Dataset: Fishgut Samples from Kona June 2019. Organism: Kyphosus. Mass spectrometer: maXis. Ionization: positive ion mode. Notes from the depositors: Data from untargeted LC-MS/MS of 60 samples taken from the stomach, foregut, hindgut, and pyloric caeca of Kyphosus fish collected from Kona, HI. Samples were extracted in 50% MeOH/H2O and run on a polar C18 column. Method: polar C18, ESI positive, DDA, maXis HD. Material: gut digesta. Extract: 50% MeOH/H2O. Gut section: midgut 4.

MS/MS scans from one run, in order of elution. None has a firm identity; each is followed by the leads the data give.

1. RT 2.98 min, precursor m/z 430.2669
284.194 55 C9H26N5O5+
260.161 232 C11H22N3O4+
231.097 39
215.142 38
201.125 54 C9H17N2O3+
200.141 38
186.124 36
173.128 106 C8H17N2O2+
171.114 377 C8H15N2O2+
171.076 40
169.099 37
157.134 147 C8H17N2O+
157.097 44 C7H13N2O2+
148.080 95
147.113 38
147.077 999 C5H11N2O3+
143.118 275 C7H15N2O+
141.103 52 C7H13N2O+
136.076 192 C8H10NO+
130.088 37
130.050 662 C5H8NO3+
129.102 134 C6H13N2O+
110.072 60 C5H8N3+
102.056 52 C4H8NO2+
87.099 50
86.097 397 C5H12N+
84.082 44
84.044 111 C4H6NO+
ID: Likely formula C19H35N5O6 ([M+H]+, ion C19H36N5O6+). (p = 0.88)

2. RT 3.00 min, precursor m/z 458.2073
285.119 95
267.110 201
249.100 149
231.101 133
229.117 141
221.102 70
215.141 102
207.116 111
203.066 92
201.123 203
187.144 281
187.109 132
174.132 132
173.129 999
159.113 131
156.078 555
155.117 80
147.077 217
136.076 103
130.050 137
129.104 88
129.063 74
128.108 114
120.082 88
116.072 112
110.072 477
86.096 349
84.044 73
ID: Small ions: 173.129 C8H17N2O2+, 159.113 C7H15N2O2+, 147.077 C5H11N2O3+, 130.050 C5H8NO3+, 128.108 C7H14NO+, 120.082 C8H10N+, 110.072 C5H8N3+, 86.096 C5H12N+. Commonly read as 110.072 (histidine immonium), 86.096 (leucine or isoleucine immonium), though other structures fit. No formula scored well. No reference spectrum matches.

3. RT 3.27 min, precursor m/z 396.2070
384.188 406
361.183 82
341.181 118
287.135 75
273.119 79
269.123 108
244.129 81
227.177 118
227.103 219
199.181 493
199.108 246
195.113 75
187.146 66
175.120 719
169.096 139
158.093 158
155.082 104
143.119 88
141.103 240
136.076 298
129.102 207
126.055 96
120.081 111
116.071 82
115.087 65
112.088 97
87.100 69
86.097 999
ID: Small ions: 155.082 C7H11N2O2+, 141.103 C7H13N2O+, 120.081 C8H10N+, 116.071 C5H10NO2+, 115.087 C5H11N2O+, 86.097 C5H12N+. Commonly read as 86.097 (leucine or isoleucine immonium), though other structures fit. No formula scored well. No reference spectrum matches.

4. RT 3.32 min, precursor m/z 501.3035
313.185 124
301.224 103 C14H29N4O3+
284.199 148
243.151 122
242.149 367 C9H18N6O2+•
218.114 518 C8H16N3O4+
215.138 123
214.154 208
213.087 241 C7H11N5O3+•
201.123 141
201.087 966 C8H13N2O4+
200.104 999 C8H14N3O3+
187.108 171 C8H15N2O3+
185.129 106 C9H17N2O2+
173.128 205 C8H17N2O2+
171.114 790 C8H15N2O2+
157.134 278 C8H17N2O+
155.082 126 C7H11N2O2+
147.075 136
143.118 371 C7H15N2O+
136.077 108 C8H10NO+
131.118 202 C6H15N2O+
129.102 288 C6H13N2O+
120.079 149
110.071 167 C5H8N3+
102.055 137 C4H8NO2+
101.072 372 C4H9N2O+
86.096 731 C5H12N+
ID: Tentative composition C22H41N6O7+. (p = 0.73)

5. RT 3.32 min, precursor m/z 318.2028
207.079 51
205.117 75
203.139 76 C9H19N2O3+
200.140 48 C9H18N3O2+
199.181 146 C11H23N2O+
187.143 53
187.108 55 C8H15N2O3+
173.128 429 C8H17N2O2+
167.091 62
160.117 75
159.113 564 C7H15N2O2+
156.077 62 C6H10N3O2+
143.121 52
142.065 47 C10H8N+
129.103 118 C6H13N2O+
128.105 83
120.081 120 C8H10N+
114.091 136 C6H12NO+
110.071 182 C5H8N3+
87.101 56
87.055 45 C3H7N2O+
86.097 999 C5H12N+
84.080 100 C5H10N+
ID: Likely formula C14H27N3O5 ([M+H]+, ion C14H28N3O5+). This scan alone may not settle the call. (p = 0.91).
Candidates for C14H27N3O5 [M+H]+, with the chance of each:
  Ser-Ile-Val, CCC(C)C(NC(=O)C(N)CO)C(=O)NC(C(=O)O)C(C)C: 0.06
  Ser-Leu-Val, CC(C)CC(NC(=O)C(N)CO)C(=O)NC(C(=O)O)C(C)C: 0.05
  Leu-Ser-Val, CC(C)CC(N)C(=O)NC(CO)C(=O)NC(C(=O)O)C(C)C: 0.03
  other: 0.86

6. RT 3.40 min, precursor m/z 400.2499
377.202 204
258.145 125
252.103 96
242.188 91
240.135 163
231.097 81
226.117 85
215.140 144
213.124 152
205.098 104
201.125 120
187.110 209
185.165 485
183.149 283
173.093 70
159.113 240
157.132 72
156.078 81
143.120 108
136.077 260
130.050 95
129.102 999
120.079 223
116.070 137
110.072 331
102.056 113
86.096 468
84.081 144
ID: Small ions: 173.093 C7H13N2O3+, 159.113 C7H15N2O2+, 130.050 C5H8NO3+, 116.070 C5H10NO2+, 110.072 C5H8N3+, 86.096 C5H12N+, 84.081 C5H10N+. Commonly read as 110.072 (histidine immonium), 86.096 (leucine or isoleucine immonium), though other structures fit. No formula scored well. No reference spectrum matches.

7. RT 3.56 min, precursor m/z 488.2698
342.203 229 C16H28N3O5+
300.157 104 C13H22N3O5+
296.196 104
260.159 108
243.134 89
230.121 184
229.156 86 C11H21N2O3+
229.118 999 C10H17N2O4+
217.137 80
215.140 135 C10H19N2O3+
202.127 81
201.123 937 C9H17N2O3+
200.141 80
197.130 118 C10H17N2O2+
187.144 69
187.107 75 C8H15N2O3+
185.128 199 C9H17N2O2+
183.114 361 C9H15N2O2+
173.128 100 C8H17N2O2+
171.112 70
157.133 142
155.084 70
147.076 132 C5H11N2O3+
136.077 122 C8H10NO+
129.102 130 C6H13N2O+
120.080 204 C8H10N+
110.072 68 C5H8N3+
86.097 698 C5H12N+
ID: Tentative composition C21H38N5O8+. (p = 0.69)

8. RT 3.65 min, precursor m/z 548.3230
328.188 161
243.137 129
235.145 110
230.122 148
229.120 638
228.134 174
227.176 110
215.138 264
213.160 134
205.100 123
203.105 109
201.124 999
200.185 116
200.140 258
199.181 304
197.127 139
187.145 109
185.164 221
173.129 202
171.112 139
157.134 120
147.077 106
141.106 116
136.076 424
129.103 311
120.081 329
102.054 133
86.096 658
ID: Small ions: 147.077 C5H11N2O3+, 129.103 C6H13N2O+, 120.081 C8H10N+, 86.096 C5H12N+. Commonly read as 120.081 (phenylalanine immonium), 86.096 (leucine or isoleucine immonium), though other structures fit. No formula scored well. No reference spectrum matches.

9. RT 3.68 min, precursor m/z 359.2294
247.131 116 C10H19N2O5+
238.018 67
229.118 155
217.136 269
213.125 86 C10H17N2O3+
212.091 103 C8H12N4O3+•
202.127 197
201.125 999 C9H17N2O3+
200.139 149 C9H18N3O2+
188.070 176
187.106 147
183.112 229 C9H15N2O2+
172.116 269
166.087 93 C9H12NO2+
159.093 110
156.102 491 C8H14NO2+
155.120 175
141.103 342 C7H13N2O+
136.075 81
132.105 110
129.102 170 C6H13N2O+
120.081 252 C8H10N+
116.068 123
110.072 160 C5H8N3+
104.054 86
86.096 891 C5H12N+
84.082 80 C5H10N+
84.044 85 C4H6NO+
ID: Tentatively Asn-Ile-Leu, CCC(C)C(NC(=O)C(N)CC(N)=O)C(=O)NC(CC(C)C)C(=O)O or a related isomer (C16H30N4O5, [M+H]+). Class: Polypeptides. (p = 0.52)

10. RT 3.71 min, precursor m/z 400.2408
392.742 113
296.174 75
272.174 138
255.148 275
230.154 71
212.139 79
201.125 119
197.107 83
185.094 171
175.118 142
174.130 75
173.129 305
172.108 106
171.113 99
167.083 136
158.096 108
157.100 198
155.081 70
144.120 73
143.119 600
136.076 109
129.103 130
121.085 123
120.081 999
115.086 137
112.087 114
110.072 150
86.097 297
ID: Small ions: 172.108 C7H14N3O2+, 171.113 C8H15N2O2+, 136.076 C8H10NO+, 129.103 C6H13N2O+, 120.081 C8H10N+, 115.086 C5H11N2O+, 112.087 C5H10N3+, 86.097 C5H12N+. Commonly read as 120.081 (phenylalanine immonium), 86.097 (leucine or isoleucine immonium), though other structures fit. No formula scored well. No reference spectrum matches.

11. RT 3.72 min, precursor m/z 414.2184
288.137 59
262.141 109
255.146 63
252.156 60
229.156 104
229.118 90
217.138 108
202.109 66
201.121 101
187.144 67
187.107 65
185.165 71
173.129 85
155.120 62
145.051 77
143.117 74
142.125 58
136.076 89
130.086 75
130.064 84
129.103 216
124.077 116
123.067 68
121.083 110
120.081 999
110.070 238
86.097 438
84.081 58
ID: Small ions: 173.129 C8H17N2O2+, 129.103 C6H13N2O+, 124.077 C7H10NO+, 120.081 C8H10N+, 84.081 C5H10N+. Commonly read as 120.081 (phenylalanine immonium), though other structures fit. No formula scored well. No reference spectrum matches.

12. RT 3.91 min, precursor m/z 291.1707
233.101 35
232.097 209 C13H14NO3+ (loss of C3H9N)
200.070 108
191.090 92
190.086 999 C11H12NO2+
185.047 69
175.062 130 C10H9NO2+•
173.084 92
172.077 74
110.071 76
ID: Likely formula C16H23N2O3 ([M]+, ion C16H23N2O3+). (p = 0.88).
Candidates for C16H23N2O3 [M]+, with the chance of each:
  COC(=O)C(Cc1c[nH]c2ccc(OC)cc12)[N+](C)(C)C (in silico): 0.21
  other: 0.79

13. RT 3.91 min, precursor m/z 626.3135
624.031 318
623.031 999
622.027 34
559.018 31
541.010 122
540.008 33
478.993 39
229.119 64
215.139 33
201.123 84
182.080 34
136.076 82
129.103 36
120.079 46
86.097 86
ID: Small ions: 136.076 C8H10NO+, 86.097 C5H12N+. No formula scored well. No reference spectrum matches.

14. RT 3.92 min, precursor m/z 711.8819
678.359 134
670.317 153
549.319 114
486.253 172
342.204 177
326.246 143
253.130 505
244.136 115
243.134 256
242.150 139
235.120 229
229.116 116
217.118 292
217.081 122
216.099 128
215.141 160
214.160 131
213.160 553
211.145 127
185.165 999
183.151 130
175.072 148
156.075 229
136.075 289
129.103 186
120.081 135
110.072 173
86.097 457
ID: Small ions: 129.103 C6H13N2O+, 120.081 C8H10N+, 110.072 C5H8N3+, 86.097 C5H12N+. Commonly read as 110.072 (histidine immonium), 86.097 (leucine or isoleucine immonium), though other structures fit. No formula scored well. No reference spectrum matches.

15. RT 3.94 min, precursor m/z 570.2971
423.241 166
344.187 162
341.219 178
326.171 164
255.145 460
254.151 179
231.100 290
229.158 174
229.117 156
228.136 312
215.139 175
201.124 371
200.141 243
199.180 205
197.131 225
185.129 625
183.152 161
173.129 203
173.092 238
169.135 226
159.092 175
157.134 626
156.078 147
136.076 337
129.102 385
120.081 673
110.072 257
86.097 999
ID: Small ions: 173.092 C7H13N2O3+, 159.092 C10H11N2+, 120.081 C8H10N+, 110.072 C5H8N3+, 86.097 C5H12N+. Commonly read as 159.092 (tryptophan immonium), 120.081 (phenylalanine immonium), 110.072 (histidine immonium), though other structures fit. No formula scored well. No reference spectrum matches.
